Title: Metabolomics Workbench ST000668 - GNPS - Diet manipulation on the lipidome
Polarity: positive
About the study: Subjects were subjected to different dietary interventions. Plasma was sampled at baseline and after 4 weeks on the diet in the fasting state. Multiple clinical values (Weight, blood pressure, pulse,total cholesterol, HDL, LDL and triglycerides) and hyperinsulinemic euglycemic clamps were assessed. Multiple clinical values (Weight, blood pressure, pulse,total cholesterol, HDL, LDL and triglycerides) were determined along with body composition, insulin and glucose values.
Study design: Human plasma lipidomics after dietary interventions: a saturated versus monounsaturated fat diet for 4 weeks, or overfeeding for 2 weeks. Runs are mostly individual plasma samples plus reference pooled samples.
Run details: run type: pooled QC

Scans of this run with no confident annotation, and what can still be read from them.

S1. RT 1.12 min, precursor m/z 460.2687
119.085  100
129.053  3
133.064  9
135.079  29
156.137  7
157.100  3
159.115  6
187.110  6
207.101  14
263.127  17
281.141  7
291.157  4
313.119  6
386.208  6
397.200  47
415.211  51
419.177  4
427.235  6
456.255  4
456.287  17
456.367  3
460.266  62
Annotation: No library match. No confident formula. Losses from the precursor: C2H7N to 415.211. Small ions: 119.085 C9H11+.

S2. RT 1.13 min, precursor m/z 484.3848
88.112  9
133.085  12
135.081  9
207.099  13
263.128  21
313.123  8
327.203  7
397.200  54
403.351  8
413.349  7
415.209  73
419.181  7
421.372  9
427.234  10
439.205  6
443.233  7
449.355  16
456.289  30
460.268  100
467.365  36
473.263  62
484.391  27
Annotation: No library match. No confident formula. Small ions: 135.081 C9H11O+, 88.112 C5H14N+.

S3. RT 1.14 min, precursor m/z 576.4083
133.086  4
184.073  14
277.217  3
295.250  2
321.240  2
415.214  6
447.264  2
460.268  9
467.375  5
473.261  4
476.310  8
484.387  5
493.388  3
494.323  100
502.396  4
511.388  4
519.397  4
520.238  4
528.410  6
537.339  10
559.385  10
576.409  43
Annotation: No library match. No confident formula. Losses from the precursor: NH3 to 559.385.

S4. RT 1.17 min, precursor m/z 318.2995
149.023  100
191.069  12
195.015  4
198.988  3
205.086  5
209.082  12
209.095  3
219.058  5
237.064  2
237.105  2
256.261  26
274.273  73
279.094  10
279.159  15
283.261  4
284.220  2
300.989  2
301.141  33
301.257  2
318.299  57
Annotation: Ion C18H40NO3+, likely [M]+ of C18H40NO3; structure open.

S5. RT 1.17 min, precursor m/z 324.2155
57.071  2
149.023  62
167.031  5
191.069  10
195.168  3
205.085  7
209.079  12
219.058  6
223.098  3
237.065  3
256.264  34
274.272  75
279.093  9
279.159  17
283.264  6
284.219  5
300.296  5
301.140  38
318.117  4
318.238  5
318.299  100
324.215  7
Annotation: Tentative composition C18H30NO4+. Some main peaks are unassigned, so the spectrum may be mixed.

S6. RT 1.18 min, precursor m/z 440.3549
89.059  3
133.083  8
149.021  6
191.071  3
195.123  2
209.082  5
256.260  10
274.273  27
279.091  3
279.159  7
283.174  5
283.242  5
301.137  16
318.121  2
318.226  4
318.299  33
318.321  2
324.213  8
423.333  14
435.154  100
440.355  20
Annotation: Tentative composition C22H50NO7+. This scan alone may not settle the call. Some main peaks are unassigned, so the spectrum may be mixed.

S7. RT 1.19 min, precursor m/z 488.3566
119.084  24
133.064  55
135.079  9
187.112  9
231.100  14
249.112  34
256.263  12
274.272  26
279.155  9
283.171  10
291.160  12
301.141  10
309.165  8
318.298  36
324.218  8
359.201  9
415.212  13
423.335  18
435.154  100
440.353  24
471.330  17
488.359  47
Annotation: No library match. No confident formula. Losses from the precursor: NH3 to 471.330, CH4S to 440.353.

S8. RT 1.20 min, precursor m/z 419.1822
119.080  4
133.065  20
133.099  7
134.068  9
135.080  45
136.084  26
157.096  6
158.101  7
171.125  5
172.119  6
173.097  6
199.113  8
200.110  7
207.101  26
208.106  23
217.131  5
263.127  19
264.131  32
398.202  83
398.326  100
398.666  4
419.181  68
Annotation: Tentative composition C24H28NaO5+. Some main peaks are unassigned, so the spectrum may be mixed.

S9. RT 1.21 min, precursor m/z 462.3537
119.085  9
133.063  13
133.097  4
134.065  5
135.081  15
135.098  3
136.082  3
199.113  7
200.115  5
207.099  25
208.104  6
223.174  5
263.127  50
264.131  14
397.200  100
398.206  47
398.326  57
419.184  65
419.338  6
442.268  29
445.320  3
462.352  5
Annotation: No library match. No confident formula. Small ions: 135.081 C9H11O+, 119.085 C9H11+.

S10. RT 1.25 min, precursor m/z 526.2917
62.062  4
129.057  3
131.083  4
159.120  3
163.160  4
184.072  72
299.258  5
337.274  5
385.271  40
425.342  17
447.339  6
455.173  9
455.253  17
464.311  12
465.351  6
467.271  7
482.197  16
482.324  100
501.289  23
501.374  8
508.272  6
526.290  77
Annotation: The ion is C27H45NO7P+.

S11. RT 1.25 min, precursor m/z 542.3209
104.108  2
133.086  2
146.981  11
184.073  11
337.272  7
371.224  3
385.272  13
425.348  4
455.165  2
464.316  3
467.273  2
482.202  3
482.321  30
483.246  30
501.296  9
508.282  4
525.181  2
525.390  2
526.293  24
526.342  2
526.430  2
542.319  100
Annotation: Tentative composition C26H50NNaO7P+. Likely class: Glycerophospholipids. (p = 0.66).
Peaks: m/z 146.981 C2H5NaO4P+; m/z 371.224 C23H31O4+; m/z 464.316 C23H47NO6P+; m/z 483.246 C23H41NaO7P+; m/z 526.293 C25H46NNaO7P+; m/z 542.319 precursor

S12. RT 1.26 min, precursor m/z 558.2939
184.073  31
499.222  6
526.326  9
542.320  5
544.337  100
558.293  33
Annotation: Tentative composition C26H50KNO7P+. Some main peaks are unassigned, so the spectrum may be mixed.

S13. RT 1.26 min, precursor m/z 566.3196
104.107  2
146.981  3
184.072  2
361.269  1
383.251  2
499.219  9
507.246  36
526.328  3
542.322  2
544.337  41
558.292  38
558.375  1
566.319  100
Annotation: The ion is C28H50NNaO7P+.

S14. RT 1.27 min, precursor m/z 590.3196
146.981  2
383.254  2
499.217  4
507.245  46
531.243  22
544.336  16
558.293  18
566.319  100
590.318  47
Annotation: Tentative composition C30H50NNaO7P+. This scan alone may not settle the call.

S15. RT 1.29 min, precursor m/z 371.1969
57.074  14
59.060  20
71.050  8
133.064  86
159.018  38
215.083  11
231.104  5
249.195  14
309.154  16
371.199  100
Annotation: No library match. No confident formula. Small ions: 71.050 C4H7O+, 59.060 C2H7N2+.

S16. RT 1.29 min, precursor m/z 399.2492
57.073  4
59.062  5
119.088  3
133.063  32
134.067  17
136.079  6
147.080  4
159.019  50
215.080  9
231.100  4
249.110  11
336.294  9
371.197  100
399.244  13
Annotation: Tentative composition C23H36NaO4+. This scan alone may not settle the call.

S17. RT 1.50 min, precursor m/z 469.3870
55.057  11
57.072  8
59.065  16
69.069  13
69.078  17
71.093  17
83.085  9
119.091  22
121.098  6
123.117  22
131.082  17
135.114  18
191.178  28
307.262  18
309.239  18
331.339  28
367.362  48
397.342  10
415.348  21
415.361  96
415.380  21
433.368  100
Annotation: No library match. No confident formula. Losses from the precursor: 2 H2O to 433.368. Small ions: 123.117 C9H15+, 83.085 C6H11+, 69.069 C5H9+.

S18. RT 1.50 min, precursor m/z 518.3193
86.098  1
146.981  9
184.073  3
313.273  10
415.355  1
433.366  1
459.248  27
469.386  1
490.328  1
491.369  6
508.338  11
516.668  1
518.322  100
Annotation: A weak lead: LPC 16:0, C24H50NO7P, [M+Na]+. (p = 0.60).
Peaks: m/z 146.981 C2H5NaO4P+; m/z 313.273 C19H37O3+; m/z 459.248 C21H41NaO7P+; m/z 518.322 precursor

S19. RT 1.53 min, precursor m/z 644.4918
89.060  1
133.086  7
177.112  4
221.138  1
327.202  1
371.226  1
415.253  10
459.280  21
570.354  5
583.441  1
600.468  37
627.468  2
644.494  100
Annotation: Ion C32H70NO11+, likely [M+NH4]+ of C32H66O11; structure open. (p = 0.80).
Possible structures for C32H66O11 [M+NH4]+ (probability): CCCCCCCCCCCCOCCOCCOCCOCCOCCOCCOCCOCCOCCOCCO, p=0.49; other, p=0.51
Peaks: m/z 133.086 C6H13O3+; m/z 177.112 C8H17O4+; m/z 415.253 C18H39O10+; m/z 459.280 C20H43O11+; m/z 627.468 C32H67O11+; m/z 644.494 precursor

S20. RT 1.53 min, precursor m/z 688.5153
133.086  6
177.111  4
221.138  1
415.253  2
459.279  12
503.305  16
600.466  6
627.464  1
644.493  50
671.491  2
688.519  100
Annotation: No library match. Ranked ion formulas (unconfirmed): C38H74NO7S+, score 0.11.

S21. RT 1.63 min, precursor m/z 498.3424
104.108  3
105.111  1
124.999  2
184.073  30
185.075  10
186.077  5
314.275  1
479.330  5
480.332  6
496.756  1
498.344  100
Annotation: Tentative composition C24H51NO7P+. What was isolated is the M+2 isotope of that ion. (p = 0.67)

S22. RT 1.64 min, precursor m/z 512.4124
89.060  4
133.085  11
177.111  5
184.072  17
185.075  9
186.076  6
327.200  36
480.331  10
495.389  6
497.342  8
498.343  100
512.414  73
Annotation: Ion C26H58NO8+, likely [M+NH4]+ of C26H54O8; structure open.
